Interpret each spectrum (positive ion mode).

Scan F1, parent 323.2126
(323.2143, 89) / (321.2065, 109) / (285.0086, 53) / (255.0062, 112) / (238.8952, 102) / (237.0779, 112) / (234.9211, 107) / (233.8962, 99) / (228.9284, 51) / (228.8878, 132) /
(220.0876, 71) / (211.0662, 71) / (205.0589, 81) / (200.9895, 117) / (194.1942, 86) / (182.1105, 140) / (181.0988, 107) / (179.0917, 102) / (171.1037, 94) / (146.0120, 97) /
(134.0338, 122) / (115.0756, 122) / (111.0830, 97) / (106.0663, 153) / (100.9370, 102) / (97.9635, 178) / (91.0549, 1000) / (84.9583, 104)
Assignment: C21H27N2O+; most likely C21H26N2O as [M+H]+. No structure assigned. Much of the strong signal is not assigned to this ion. It comes off at 6.4 min.

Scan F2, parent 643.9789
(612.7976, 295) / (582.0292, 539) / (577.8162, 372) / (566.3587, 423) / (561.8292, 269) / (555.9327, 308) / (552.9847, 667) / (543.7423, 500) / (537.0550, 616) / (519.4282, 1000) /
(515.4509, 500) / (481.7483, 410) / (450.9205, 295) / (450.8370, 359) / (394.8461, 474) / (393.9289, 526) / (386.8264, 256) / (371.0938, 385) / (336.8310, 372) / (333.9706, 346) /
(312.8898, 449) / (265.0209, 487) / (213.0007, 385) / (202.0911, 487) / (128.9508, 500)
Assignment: Reads as inorganic or metal-containing ion. It comes off at 3.1 min.

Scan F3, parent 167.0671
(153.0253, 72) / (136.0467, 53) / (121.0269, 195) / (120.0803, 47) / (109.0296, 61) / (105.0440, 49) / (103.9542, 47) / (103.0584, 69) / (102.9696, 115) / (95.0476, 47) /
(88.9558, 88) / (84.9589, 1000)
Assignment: Reads as inorganic or metal-containing ion. It comes off at 3.6 min.

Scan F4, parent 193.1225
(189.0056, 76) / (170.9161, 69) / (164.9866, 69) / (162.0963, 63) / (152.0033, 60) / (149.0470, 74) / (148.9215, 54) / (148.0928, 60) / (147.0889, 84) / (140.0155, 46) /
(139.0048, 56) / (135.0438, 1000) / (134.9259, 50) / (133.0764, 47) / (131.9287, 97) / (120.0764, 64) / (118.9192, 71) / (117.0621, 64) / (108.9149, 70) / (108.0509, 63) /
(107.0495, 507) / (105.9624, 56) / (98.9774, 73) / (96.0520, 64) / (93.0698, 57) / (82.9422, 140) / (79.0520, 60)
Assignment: C12H17O2+; most likely C12H16O2 as [M+H]+. No structure assigned. It comes off at 2.8 min.
Peaks:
- 135.0438: C8H7O2+
- 107.0495: C7H7O+
- 93.0698: C7H9+

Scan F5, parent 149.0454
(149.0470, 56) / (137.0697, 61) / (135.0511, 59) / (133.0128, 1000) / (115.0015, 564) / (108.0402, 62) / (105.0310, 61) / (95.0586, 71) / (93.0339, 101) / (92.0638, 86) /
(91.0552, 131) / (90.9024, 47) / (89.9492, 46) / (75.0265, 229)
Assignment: Ion formula probably C6H13S2+. A better scan would help confirm this. It comes off at 2.9 min.

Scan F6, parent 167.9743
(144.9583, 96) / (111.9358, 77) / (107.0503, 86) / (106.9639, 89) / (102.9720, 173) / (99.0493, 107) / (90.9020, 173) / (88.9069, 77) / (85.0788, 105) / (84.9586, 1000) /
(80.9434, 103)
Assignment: Reads as inorganic or metal-containing ion. It comes off at 2.2 min.

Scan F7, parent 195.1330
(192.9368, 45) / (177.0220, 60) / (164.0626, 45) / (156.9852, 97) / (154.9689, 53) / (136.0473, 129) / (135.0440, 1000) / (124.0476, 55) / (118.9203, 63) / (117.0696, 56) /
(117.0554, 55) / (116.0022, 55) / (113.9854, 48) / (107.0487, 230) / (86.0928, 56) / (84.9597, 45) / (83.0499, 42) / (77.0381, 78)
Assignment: No formula scored well. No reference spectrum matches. It comes off at 4.7 min.

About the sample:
Mass spectrometer: maXis
Study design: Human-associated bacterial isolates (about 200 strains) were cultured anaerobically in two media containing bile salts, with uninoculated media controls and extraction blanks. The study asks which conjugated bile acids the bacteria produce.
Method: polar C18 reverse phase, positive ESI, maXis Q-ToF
Run type: blank
Project: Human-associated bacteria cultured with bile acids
